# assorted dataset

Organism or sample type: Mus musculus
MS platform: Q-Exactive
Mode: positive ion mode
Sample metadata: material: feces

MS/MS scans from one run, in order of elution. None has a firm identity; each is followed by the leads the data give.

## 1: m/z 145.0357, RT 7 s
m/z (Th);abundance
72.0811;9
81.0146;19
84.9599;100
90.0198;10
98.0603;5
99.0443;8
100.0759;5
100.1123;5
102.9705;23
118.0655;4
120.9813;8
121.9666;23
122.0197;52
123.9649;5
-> By mass alone: 99.0443 C5H7O2+. No formula scored well. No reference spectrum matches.

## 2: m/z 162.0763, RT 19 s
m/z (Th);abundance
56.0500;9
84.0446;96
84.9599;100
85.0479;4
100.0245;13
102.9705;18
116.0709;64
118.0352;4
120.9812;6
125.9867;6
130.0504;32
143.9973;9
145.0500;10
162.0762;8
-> [M+H]+ of C6H11NO4, probably Glutamic acid gamma methyl ester, COC(=O)CCC(N)C(=O)O. Class: Carboxylic acids and derivatives.
Peak assignments: 56.0500: C3H6N+ loss of C3H6O4; 84.0446: C4H6NO+ loss of C2H6O3; 116.0709: C5H10NO2+ loss of CH2O2; 130.0504: C5H8NO3+ loss of CH4O; 145.0500: C6H9O4+ loss of NH3; 162.0762: precursor
Chance of each structure for C6H11NO4 [M+H]+: Glutamic acid gamma methyl ester, COC(=O)CCC(N)C(=O)O 0.72; other 0.28

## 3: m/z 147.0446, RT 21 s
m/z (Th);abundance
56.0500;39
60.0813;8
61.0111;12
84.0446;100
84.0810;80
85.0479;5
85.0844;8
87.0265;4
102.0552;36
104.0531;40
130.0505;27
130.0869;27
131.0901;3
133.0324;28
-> By mass alone: 84.0810 C5H10N+, 84.0446 C4H6NO+, 56.0500 C3H6N+. Possible markers: 84.0810 (lysine or pipecolate immonium), 84.0446 (glutamate or glutamine fragment). No formula scored well. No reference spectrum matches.

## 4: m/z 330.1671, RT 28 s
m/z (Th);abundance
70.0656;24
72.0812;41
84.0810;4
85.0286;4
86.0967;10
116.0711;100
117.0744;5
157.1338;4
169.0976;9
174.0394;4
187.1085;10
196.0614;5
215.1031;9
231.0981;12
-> [M+H]+ of C14H23N3O6; probably Val-Asp-Pro, CC(C)C(N)C(=O)NC(CC(=O)O)C(=O)N1CCCC1C(=O)O or a near isomer. Class: Carboxylic acids and derivatives.
Peak assignments: 70.0656: C4H8N+; 72.0812: C4H10N+; 84.0810: C5H10N+; 86.0967: C5H12N+; 116.0711: C5H10NO2+; 169.0976: C8H13N2O2+ loss of C6H11NO4; 174.0394: C6H8NO5+ loss of C8H16N2O; 187.1085: C8H15N2O3+ loss of C6H9NO3; 196.0614: C9H10NO4+ loss of C5H14N2O2; 215.1031: C9H15N2O4+ loss of C5H9NO2; 231.0981: C9H15N2O5+ loss of C5H9NO
Chance of each structure for C14H23N3O6 [M+H]+: Val-Asp-Pro, CC(C)C(N)C(=O)NC(CC(=O)O)C(=O)N1CCCC1C(=O)O 0.76; other 0.24

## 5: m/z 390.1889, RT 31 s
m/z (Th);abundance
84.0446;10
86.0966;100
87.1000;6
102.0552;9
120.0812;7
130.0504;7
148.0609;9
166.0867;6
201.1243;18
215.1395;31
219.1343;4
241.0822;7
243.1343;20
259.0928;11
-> Tentatively Leu-Glu-Glu, CC(C)CC(N)C(=O)NC(CCC(=O)O)C(=O)NC(CCC(=O)O)C(=O)O or a related isomer (C16H27N3O8, [M+H]+).
Peak assignments: 84.0446: C4H6NO+; 86.0966: C5H12N+; 102.0552: C4H8NO2+; 120.0812: C8H10N+; 130.0504: C5H8NO3+; 148.0609: C5H10NO4+; 166.0867: C9H12NO2+; 201.1243: C9H17N2O3+ loss of C7H11NO5; 215.1395: C10H19N2O3+ loss of C6H9NO5; 219.1343: C9H19N2O4+ loss of C7H9NO4; 241.0822: C10H13N2O5+ loss of C6H15NO3; 243.1343: C11H19N2O4+ loss of C5H9NO4; 259.0928: C10H15N2O6+ loss of C6H13NO2
Chance of each structure for C16H27N3O8 [M+H]+: Leu-Glu-Glu, CC(C)CC(N)C(=O)NC(CCC(=O)O)C(=O)NC(CCC(=O)O)C(=O)O 0.11; other 0.89

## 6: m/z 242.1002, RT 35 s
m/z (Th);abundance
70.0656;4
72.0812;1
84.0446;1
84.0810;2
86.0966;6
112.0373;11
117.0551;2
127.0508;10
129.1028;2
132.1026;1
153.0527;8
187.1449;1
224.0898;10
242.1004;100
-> [M+Na]+ of C9H17NO5, probably pantothenic acid, CC(C)(CO)C(O)C(=O)NCCC(=O)O.
Peak assignments: 70.0656: C4H8N+ loss of C5H9NaO5; 72.0812: C4H10N+ loss of C5H7NaO5; 84.0446: C4H6NO+ loss of C5H11NaO4; 84.0810: C5H10N+ loss of C4H7NaO5; 86.0966: C5H12N+ loss of C4H5NaO5; 112.0373: C3H7NNaO2+ loss of C6H10O3; 117.0551: C5H9O3+ loss of C4H8NNaO2; 132.1026: C6H14NO2+ loss of C3H3NaO3; 153.0527: C6H10NaO3+ loss of C3H7NO2; 224.0898: C9H15NNaO4+ loss of H2O; 242.1004: precursor
Chance of each structure for C9H17NO5 [M+Na]+: pantothenic acid, CC(C)(CO)C(O)C(=O)NCCC(=O)O 0.76; other 0.24

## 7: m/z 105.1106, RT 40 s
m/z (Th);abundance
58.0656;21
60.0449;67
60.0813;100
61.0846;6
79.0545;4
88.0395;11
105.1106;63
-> No formula scored well. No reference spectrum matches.

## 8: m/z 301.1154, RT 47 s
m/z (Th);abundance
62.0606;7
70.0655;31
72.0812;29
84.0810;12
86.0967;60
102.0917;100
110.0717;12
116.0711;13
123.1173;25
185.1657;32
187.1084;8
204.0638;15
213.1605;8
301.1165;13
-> Tentatively tyrosyl-proline, NC(Cc1ccc(O)cc1)C(=O)N1CCCC1C(=O)O or a related isomer (C14H18N2O4, [M+Na]+). Another ion of the same compound would help confirm this.
Peak assignments: 62.0606: C2H8NO+; 70.0655: C4H8N+; 72.0812: C4H10N+; 84.0810: C5H10N+; 86.0967: C5H12N+; 102.0917: C5H12NO+ loss of C9H6NNaO3; 116.0711: C5H10NO2+ loss of C9H8NNaO2; 123.1173: C9H15+ loss of C5H3N2NaO4; 187.1084: C8H15N2O3+ loss of C6H3NaO; 204.0638: C9H11NNaO3+ loss of C5H7NO; 301.1165: precursor

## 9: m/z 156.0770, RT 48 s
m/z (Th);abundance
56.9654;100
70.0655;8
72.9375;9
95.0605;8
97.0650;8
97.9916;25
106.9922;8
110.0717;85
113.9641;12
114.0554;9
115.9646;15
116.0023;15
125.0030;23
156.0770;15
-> [M+H]+ of C6H9N3O2; best candidate, uncertain: histidine, NC(Cc1c[nH]cn1)C(=O)O. Much of the strong signal is not assigned to this ion.

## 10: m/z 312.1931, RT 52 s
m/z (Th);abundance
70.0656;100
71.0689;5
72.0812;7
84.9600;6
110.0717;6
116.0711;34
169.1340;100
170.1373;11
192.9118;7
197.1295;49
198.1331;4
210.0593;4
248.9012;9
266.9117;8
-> Tentatively Pro-Val-Pro, CC(C)C(NC(=O)C1CCCN1)C(=O)N1CCCC1C(=O)O or a related isomer (C15H25N3O4, [M+H]+). Class: Carboxylic acids and derivatives.
Peak assignments: 70.0656: C4H8N+; 72.0812: C4H10N+; 110.0717: C5H8N3+; 116.0711: C5H10NO2+ loss of C10H16N2O2; 169.1340: C9H17N2O+ loss of C6H9NO3; 197.1295: C10H17N2O2+ loss of C5H9NO2
Chance of each structure for C15H25N3O4 [M+H]+: Pro-Val-Pro, CC(C)C(NC(=O)C1CCCN1)C(=O)N1CCCC1C(=O)O 0.61; Val-pro-pro, CC(C)C(N)C(=O)N1CCCC1C(=O)N1CCCC1C(=O)O 0.06; other 0.33

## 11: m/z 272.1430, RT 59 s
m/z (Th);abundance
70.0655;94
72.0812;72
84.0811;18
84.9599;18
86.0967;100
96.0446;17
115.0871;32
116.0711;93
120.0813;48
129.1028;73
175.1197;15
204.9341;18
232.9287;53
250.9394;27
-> By mass alone: 129.1028 C6H13N2O+, 120.0813 C8H10N+, 116.0711 C5H10NO2+, 115.0871 C5H11N2O+, 96.0446 C5H6NO+, 86.0967 C5H12N+, 84.0811 C5H10N+, 72.0812 C4H10N+, 70.0655 C4H8N+. Possible markers: 120.0813 (phenylalanine immonium), 86.0967 (leucine or isoleucine immonium), 84.0811 (lysine or pipecolate immonium). Formula candidates: C12H22N3O2S+ (score 0.34, explains 72%). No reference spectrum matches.

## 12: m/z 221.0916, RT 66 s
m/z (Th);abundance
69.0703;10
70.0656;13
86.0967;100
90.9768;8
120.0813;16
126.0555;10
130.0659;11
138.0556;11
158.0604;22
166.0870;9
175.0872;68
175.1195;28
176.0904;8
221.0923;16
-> Best ion formula, uncertain: C11H13N2O3+. Possibly formed in the source.
Peak assignments: 69.0703: C5H9+ loss of C6H4N2O3; 70.0656: C4H8N+ loss of C7H5NO3; 120.0813: C8H10N+ loss of C3H3NO3; 126.0555: C6H8NO2+ loss of C5H5NO; 130.0659: C9H8N+ loss of C2H5NO3; 138.0556: C7H8NO2+ loss of C4H5NO; 158.0604: C10H8NO+ loss of CH5NO2; 166.0870: C9H12NO2+ loss of C2HNO; 175.0872: C10H11N2O+ loss of CH2O2; 221.0923: precursor

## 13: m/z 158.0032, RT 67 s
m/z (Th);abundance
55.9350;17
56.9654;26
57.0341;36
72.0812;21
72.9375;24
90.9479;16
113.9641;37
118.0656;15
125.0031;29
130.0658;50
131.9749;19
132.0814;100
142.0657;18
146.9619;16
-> Reads as inorganic or metal-containing ion.

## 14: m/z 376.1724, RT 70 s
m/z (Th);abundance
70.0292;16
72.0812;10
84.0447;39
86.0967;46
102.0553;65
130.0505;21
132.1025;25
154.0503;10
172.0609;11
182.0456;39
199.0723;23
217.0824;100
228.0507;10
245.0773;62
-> Tentatively Asp-Glu-Leu, CC(C)CC(NC(=O)C(CCC(=O)O)NC(=O)C(N)CC(=O)O)C(=O)O or a related isomer (C15H25N3O8, [M+H]+).
Peak assignments: 70.0292: C3H4NO+; 72.0812: C4H10N+; 84.0447: C4H6NO+; 86.0967: C5H12N+; 102.0553: C4H8NO2+; 130.0505: C5H8NO3+; 132.1025: C6H14NO2+; 154.0503: C7H8NO3+; 172.0609: C7H10NO4+; 182.0456: C8H8NO4+ loss of C7H18N2O4; 199.0723: C8H11N2O4+ loss of C7H15NO4; 217.0824: C8H13N2O5+ loss of C7H13NO3; 228.0507: C9H10NO6+ loss of C6H16N2O2; 245.0773: C9H13N2O6+ loss of C6H13NO2
Chance of each structure for C15H25N3O8 [M+H]+: Asp-Glu-Ile, CCC(C)C(NC(=O)C(CCC(=O)O)NC(=O)C(N)CC(=O)O)C(=O)O 0.09; Asp-Glu-Leu, CC(C)CC(NC(=O)C(CCC(=O)O)NC(=O)C(N)CC(=O)O)C(=O)O 0.08; other 0.83

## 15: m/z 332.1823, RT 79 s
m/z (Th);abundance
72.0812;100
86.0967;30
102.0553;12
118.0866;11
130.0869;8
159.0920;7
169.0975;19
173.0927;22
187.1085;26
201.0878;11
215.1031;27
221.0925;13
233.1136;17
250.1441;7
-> Tentatively Val-Asp-Val, CC(C)C(N)C(=O)NC(CC(=O)O)C(=O)NC(C(=O)O)C(C)C or a related isomer (C14H25N3O6, [M+H]+).
Peak assignments: 72.0812: C4H10N+; 86.0967: C5H12N+; 102.0553: C4H8NO2+; 118.0866: C5H12NO2+; 130.0869: C6H12NO2+; 159.0920: C10H11N2+ loss of C4H15NO6; 169.0975: C8H13N2O2+ loss of C6H13NO4; 173.0927: C7H13N2O3+ loss of C7H13NO3; 187.1085: C8H15N2O3+ loss of C6H11NO3; 201.0878: C8H13N2O4+ loss of C6H13NO2; 215.1031: C9H15N2O4+ loss of C5H11NO2; 221.0925: C11H13N2O3+ loss of C3H13NO3; 233.1136: C9H17N2O5+ loss of C5H9NO
Chance of each structure for C14H25N3O6 [M+H]+: Val-Asp-Val, CC(C)C(N)C(=O)NC(CC(=O)O)C(=O)NC(C(=O)O)C(C)C 0.58; other 0.42

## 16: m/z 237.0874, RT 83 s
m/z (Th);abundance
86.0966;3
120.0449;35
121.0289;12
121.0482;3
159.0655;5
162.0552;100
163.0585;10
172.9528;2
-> [M+H]+ of C11H12N2O4, probably 2-[(4-acetamidobenzoyl)amino]acetic acid, CC(=O)Nc1ccc(C(=O)NCC(=O)O)cc1. Class: Benzene and substituted derivatives.
Peak assignments: 120.0449: C7H6NO+ loss of C4H7NO3; 121.0289: C7H5O2+ loss of C4H8N2O2; 159.0655: C7H11O4+ loss of C4H2N2; 162.0552: C9H8NO2+ (piece *C(=O)c1ccc(NC(C)=O)cc1)
Chance of each structure for C11H12N2O4 [M+H]+: 2-[(4-acetamidobenzoyl)amino]acetic acid, CC(=O)Nc1ccc(C(=O)NCC(=O)O)cc1 0.72; other 0.28

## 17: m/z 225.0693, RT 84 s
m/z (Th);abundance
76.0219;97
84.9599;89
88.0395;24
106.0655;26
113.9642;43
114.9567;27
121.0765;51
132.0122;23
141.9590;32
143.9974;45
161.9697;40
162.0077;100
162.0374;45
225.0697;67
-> By mass alone: 121.0765 C7H9N2+, 106.0655 C7H8N+, 88.0395 C3H6NO2+. No formula scored well. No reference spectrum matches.

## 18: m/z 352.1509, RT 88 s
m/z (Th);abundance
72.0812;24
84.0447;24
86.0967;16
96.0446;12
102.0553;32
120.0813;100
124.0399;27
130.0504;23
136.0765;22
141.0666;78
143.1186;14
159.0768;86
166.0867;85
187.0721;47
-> Tentatively Gly-Glu-Phe, NCC(=O)NC(CCC(=O)O)C(=O)NC(Cc1ccccc1)C(=O)O or a related isomer (C16H21N3O6, [M+H]+). Class: Carboxylic acids and derivatives.
Peak assignments: 72.0812: C4H10N+; 84.0447: C4H6NO+; 86.0967: C5H12N+; 96.0446: C5H6NO+; 102.0553: C4H8NO2+; 120.0813: C8H10N+; 124.0399: C6H6NO2+; 130.0504: C5H8NO3+; 136.0765: C8H10NO+; 141.0666: C6H9N2O2+; 143.1186: C7H15N2O+; 159.0768: C6H11N2O3+ loss of C10H11NO3; 166.0867: C9H12NO2+ loss of C7H10N2O4; 187.0721: C7H11N2O4+ loss of C9H11NO2
Chance of each structure for C16H21N3O6 [M+H]+: Gly-Glu-Phe, NCC(=O)NC(CCC(=O)O)C(=O)NC(Cc1ccccc1)C(=O)O 0.65; Glu-Gly-Phe, NC(CCC(=O)O)C(=O)NCC(=O)NC(Cc1ccccc1)C(=O)O 0.04; other 0.31

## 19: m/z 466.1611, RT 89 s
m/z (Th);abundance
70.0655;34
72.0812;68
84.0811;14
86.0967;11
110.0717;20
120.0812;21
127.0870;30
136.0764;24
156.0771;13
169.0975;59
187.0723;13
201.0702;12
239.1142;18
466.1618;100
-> By mass alone: 169.0975 C8H13N2O2+, 156.0771 C6H10N3O2+, 136.0764 C8H10NO+, 127.0870 C6H11N2O+, 120.0812 C8H10N+, 110.0717 C5H8N3+, 86.0967 C5H12N+, 84.0811 C5H10N+, 72.0812 C4H10N+, 70.0655 C4H8N+. Possible markers: 136.0764 (tyrosine immonium), 120.0812 (phenylalanine immonium), 110.0717 (histidine immonium). Formula candidates: C24H24N3O7+ (score 0.47, explains 91%); C16H28N5O9S+ (score 0.08, explains 100%). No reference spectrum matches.

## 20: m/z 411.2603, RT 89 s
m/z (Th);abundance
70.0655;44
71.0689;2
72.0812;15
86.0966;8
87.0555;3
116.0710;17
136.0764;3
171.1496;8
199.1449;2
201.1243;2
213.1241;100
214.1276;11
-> [M+H]+ of C20H34N4O5; probably CC(C)C(N)C(=O)NC(C(=O)N1CCCC1C(=O)N1CCCC1C(=O)O)C(C)C or a near isomer. Class: Polypeptides.
Peak assignments: 70.0655: C4H8N+; 72.0812: C4H10N+; 86.0966: C5H12N+; 116.0710: C5H10NO2+; 171.1496: C9H19N2O+; 213.1241: C10H17N2O3+ loss of C10H18N2O2
Chance of each structure for C20H34N4O5 [M+H]+: CC(C)C(N)C(=O)NC(C(=O)N1CCCC1C(=O)N1CCCC1C(=O)O)C(C)C 0.75; other 0.25

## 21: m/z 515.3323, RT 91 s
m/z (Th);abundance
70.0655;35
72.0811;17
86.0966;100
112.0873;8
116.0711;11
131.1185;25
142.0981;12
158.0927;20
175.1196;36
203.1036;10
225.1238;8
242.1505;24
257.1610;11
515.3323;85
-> Likely formula C22H42N8O6 ([M+H]+, ion C22H43N8O6+).
Peak assignments: 70.0655: C4H8N+; 72.0811: C4H10N+; 86.0966: C5H12N+; 112.0873: C5H10N3+; 116.0711: C5H10NO2+; 131.1185: C6H15N2O+; 142.0981: C6H12N3O+; 158.0927: C6H12N3O2+; 175.1196: C6H15N4O2+; 203.1036: C8H15N2O4+; 225.1238: C11H17N2O3+; 242.1505: C11H20N3O3+; 257.1610: C11H21N4O3+; 515.3323: precursor

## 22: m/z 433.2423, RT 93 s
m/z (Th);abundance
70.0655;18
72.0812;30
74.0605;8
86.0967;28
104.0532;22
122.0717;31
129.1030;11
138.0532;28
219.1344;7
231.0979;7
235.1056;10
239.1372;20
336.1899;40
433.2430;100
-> Tentatively CC(C)C(N)C(=O)NC(C(=O)N1CCCC1C(=O)N1CCCC1C(=O)O)C(C)C or a related isomer (C20H34N4O5, [M+Na]+). Another ion of the same compound would help confirm this.
Peak assignments: 70.0655: C4H8N+; 72.0812: C4H10N+; 74.0605: C3H8NO+; 86.0967: C5H12N+; 122.0717: C6H8N3+; 129.1030: C6H13N2O+; 138.0532: C5H9NNaO2+; 219.1344: C9H19N2O4+; 231.0979: C9H15N2O5+; 235.1056: C10H16N2NaO3+ loss of C10H18N2O2; 239.1372: C10H20N2NaO3+ loss of C10H14N2O2; 336.1899: C15H27N3NaO4+ loss of C5H7NO; 433.2430: precursor

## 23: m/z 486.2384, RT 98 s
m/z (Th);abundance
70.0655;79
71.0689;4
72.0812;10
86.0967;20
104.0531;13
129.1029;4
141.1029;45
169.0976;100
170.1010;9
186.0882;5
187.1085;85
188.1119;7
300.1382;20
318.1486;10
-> Likely formula C21H35N5O6S ([M+H]+, ion C21H36N5O6S+).
Peak assignments: 70.0655: C4H8N+; 72.0812: C4H10N+; 86.0967: C5H12N+; 104.0531: C4H10NS+; 129.1029: C6H13N2O+; 141.1029: C7H13N2O+; 169.0976: C8H13N2O2+; 186.0882: C7H12N3O3+; 187.1085: C8H15N2O3+; 300.1382: C13H22N3O3S+ loss of C8H14N2O3; 318.1486: C13H24N3O4S+ loss of C8H12N2O2
Chance of each structure for C21H35N5O6S [M+H]+: CSCCC(NC(=O)C(C)NC(=O)C1CCCN1)C(=O)N1CCCC1C(=O)NC(C)C(=O)O (in silico) 0.08; CSCCC(NC(=O)C(C)NC(=O)C1CCCN1)C(=O)NC(C)C(=O)N1CCCC1C(=O)O 0.08; other 0.84

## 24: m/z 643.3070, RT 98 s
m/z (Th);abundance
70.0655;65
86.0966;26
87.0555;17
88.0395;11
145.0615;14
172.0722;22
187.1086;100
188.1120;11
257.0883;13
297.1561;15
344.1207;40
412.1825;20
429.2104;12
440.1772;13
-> By mass alone: 172.0722 C6H10N3O3+, 145.0615 C5H9N2O3+, 88.0395 C3H6NO2+, 87.0555 C3H7N2O+, 86.0966 C5H12N+, 70.0655 C4H8N+. Possible markers: 86.0966 (leucine or isoleucine immonium), 70.0655 (proline immonium). No formula scored well. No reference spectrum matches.

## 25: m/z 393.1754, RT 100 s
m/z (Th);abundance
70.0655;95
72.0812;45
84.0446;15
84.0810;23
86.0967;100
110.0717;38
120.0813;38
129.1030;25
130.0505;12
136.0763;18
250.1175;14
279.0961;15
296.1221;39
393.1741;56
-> Best ion formula, uncertain: C16H26N4NaO6+.
Peak assignments: 70.0655: C4H8N+; 72.0812: C4H10N+; 84.0446: C4H6NO+; 84.0810: C5H10N+; 86.0967: C5H12N+; 110.0717: C5H8N3+; 120.0813: C8H10N+; 129.1030: C6H13N2O+; 130.0505: C5H8NO3+; 136.0763: C8H10NO+; 250.1175: C10H17N3NaO3+ loss of C6H9NO3; 279.0961: C11H16N2NaO5+ loss of C5H10N2O; 296.1221: C11H19N3NaO5+ loss of C5H7NO; 393.1741: precursor

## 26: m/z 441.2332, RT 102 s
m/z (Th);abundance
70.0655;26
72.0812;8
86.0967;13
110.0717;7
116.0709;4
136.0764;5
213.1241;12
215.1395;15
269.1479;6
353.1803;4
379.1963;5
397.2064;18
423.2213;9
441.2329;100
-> By mass alone: 136.0764 C8H10NO+, 116.0709 C5H10NO2+, 110.0717 C5H8N3+, 86.0967 C5H12N+, 72.0812 C4H10N+, 70.0655 C4H8N+. Possible markers: 136.0764 (tyrosine immonium), 110.0717 (histidine immonium), 86.0967 (leucine or isoleucine immonium). Formula candidates: C18H34N4NaO7+ (score 0.40, explains 94%). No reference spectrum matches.

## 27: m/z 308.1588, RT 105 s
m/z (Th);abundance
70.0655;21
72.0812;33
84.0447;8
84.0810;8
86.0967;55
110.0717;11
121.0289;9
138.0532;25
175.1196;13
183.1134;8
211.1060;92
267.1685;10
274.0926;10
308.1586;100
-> Likely formula C13H23N3O4 ([M+Na]+, ion C13H23N3NaO4+). This scan alone may not settle the call.
Peak assignments: 70.0655: C4H8N+; 72.0812: C4H10N+; 84.0447: C4H6NO+; 84.0810: C5H10N+; 86.0967: C5H12N+; 110.0717: C5H8N3+ loss of C8H15NaO4; 121.0289: C7H5O2+ loss of C6H18N3NaO2; 138.0532: C5H9NNaO2+ loss of C8H14N2O2; 183.1134: C9H15N2O2+ loss of C4H8NNaO2; 211.1060: C8H16N2NaO3+ loss of C5H7NO; 308.1586: precursor

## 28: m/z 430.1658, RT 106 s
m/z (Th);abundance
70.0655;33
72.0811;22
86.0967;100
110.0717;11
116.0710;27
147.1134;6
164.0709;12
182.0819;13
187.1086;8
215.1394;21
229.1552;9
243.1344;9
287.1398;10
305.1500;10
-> By mass alone: 147.1134 C6H15N2O2+, 116.0710 C5H10NO2+, 110.0717 C5H8N3+, 86.0967 C5H12N+, 72.0811 C4H10N+, 70.0655 C4H8N+. Possible markers: 86.0967 (leucine or isoleucine immonium), 70.0655 (proline immonium). Formula candidates: C18H28N3O7S+ (score 0.15, explains 100%). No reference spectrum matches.

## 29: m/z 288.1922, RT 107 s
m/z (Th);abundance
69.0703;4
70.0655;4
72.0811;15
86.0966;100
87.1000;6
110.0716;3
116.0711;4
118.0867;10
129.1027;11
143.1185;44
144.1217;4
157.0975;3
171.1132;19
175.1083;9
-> Tentatively Ile-Gly-Val, CCC(C)C(N)C(=O)NCC(=O)NC(C(=O)O)C(C)C or a related isomer (C13H25N3O4, [M+H]+). Class: Polypeptides.
Peak assignments: 72.0811: C4H10N+; 86.0966: C5H12N+; 118.0867: C5H12NO2+ loss of C8H14N2O2; 129.1027: C6H13N2O+ loss of C7H13NO3; 143.1185: C7H15N2O+ loss of C6H11NO3; 171.1132: C8H15N2O2+ loss of C5H11NO2; 175.1083: C7H15N2O3+ loss of C6H11NO
Chance of each structure for C13H25N3O4 [M+H]+: Ile-Gly-Val, CCC(C)C(N)C(=O)NCC(=O)NC(C(=O)O)C(C)C 0.56; Leu-Gly-Val, CC(C)CC(N)C(=O)NCC(=O)NC(C(=O)O)C(C)C 0.06; other 0.38
